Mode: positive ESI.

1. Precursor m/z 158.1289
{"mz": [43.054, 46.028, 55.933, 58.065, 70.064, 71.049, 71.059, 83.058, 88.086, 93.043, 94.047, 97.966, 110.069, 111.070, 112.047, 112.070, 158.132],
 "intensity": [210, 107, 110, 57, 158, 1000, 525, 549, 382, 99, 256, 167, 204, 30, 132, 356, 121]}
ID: Tentative composition C7H16N3O+. A better scan would help confirm this. Retention 38.2 min.

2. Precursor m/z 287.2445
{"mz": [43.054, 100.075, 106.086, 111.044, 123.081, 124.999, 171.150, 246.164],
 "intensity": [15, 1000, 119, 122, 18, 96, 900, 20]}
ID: Tentative composition C14H31N4O2+. Class: Carboxylic acids and derivatives. Estimated probability 0.84. Retention 35.1 min.
Structure candidates for C14H30N4O2 [M+H]+, most likely first: N1,N12-Diacetylspermine, CC(=O)NCCCNCCCCNCCCNC(C)=O: 41% | not listed: 59%
Peaks: m/z 100.075 C5H10NO+ | m/z 106.086 C4H12NO2+ | m/z 111.044 C6H7O2+ | m/z 171.150 C9H19N2O+

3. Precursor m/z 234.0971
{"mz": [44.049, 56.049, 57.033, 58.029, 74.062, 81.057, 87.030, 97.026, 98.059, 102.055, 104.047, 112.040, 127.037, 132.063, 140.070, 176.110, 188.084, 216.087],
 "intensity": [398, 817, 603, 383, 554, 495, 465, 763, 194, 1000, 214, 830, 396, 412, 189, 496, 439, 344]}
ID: C9H16NO6+; most likely C9H15NO6 as [M+H]+. No structure assigned. Retention 36.0 min.

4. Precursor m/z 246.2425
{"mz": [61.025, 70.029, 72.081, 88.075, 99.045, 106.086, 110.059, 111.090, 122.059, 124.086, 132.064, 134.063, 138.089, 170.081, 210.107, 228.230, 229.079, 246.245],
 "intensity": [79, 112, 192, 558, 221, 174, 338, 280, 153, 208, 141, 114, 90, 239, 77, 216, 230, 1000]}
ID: Fragments with one fitting formula: 106.086 C4H12NO2+, 88.075 C4H10NO+, 72.081 C4H10N+. Formula: undetermined. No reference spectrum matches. Retention 35.8 min.

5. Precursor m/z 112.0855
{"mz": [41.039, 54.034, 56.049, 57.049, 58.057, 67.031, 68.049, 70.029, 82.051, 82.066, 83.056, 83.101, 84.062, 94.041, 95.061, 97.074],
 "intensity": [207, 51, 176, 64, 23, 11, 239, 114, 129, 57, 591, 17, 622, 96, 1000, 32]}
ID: C5H10N3+; most likely C5H9N3 as [M+H]+. No structure assigned. Estimated probability 0.74. Retention 38.2 min.
Peaks: m/z 41.039 C3H5+ (C2H5N3 lost) | m/z 54.034 C3H4N+ (C2H6N2 lost) | m/z 56.049 C3H6N+ (C2H4N2 lost) | m/z 68.049 C4H6N+ (CH4N2 lost) | m/z 95.061 C5H7N2+ (NH3 lost)

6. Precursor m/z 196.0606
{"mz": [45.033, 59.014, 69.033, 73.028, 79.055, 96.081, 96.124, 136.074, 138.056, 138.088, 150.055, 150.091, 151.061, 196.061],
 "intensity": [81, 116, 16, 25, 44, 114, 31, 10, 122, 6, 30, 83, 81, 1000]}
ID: Tentative composition C9H10NO4+. Estimated probability 0.86. Retention 36.1 min.
Peaks: m/z 45.033 C2H5O+ | m/z 69.033 C4H5O+ | m/z 73.028 C3H5O2+ | m/z 79.055 C6H7+ | m/z 96.081 C6H10N+ (C3O4 lost) | m/z 138.056 C7H8NO2+ (C2H2O2 lost) | m/z 150.055 C8H8NO2+ (CH2O2 lost) | m/z 196.061 precursor

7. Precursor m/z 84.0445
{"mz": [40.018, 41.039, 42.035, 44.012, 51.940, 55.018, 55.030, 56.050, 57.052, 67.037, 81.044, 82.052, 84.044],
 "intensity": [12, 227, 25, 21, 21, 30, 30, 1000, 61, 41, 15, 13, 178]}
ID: Composition C4H6NO+; not identified further. A better scan would help confirm this. Estimated probability 0.98. Retention 38.3 min.
Peaks: m/z 41.039 C3H5+ (HNCO lost) | m/z 56.050 C3H6N+ (CO lost) | m/z 84.044 precursor

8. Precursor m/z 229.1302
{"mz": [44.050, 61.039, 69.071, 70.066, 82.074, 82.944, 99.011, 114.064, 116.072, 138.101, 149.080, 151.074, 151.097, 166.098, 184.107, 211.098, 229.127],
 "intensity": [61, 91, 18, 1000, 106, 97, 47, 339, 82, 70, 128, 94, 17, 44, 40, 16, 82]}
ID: C9H17N4O3+; most likely C9H16N4O3 as [M+H]+. No structure assigned. A better scan would help confirm this. Estimated probability 0.77. Retention 37.8 min.
Structure candidates for C9H16N4O3 [M+H]+, most likely first: CC1NC(=NCCCC(N)C(=O)O)N=C1O: 12% | not listed: 88%
Peaks: m/z 44.050 C2H6N+ | m/z 70.066 C4H8N+ | m/z 229.127 precursor

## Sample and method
Sample origin: Homo sapiens
MS platform: 6545 Q-TOF LC/MS
Dose: 10 uL injection
Data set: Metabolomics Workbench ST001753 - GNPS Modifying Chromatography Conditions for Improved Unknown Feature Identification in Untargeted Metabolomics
Keywords: GNPS
